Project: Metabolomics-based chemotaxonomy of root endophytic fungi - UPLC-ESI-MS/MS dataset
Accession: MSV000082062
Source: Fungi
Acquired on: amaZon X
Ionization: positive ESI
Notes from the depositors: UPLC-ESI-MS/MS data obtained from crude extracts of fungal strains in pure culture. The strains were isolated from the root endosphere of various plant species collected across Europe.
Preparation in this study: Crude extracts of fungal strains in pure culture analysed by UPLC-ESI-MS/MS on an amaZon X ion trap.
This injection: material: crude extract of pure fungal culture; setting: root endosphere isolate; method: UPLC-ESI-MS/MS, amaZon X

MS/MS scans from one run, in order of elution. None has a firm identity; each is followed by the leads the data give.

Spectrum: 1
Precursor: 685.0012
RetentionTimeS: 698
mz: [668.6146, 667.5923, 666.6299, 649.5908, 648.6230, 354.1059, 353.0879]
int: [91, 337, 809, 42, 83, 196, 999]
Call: Likely inorganic or metal-containing ion. This scan alone may not settle the call.

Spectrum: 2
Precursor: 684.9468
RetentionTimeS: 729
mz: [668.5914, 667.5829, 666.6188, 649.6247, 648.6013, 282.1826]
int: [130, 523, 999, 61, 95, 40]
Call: Likely inorganic or metal-containing ion.

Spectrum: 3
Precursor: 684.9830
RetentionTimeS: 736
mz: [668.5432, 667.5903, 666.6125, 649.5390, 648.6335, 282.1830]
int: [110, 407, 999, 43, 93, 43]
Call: Likely inorganic or metal-containing ion.
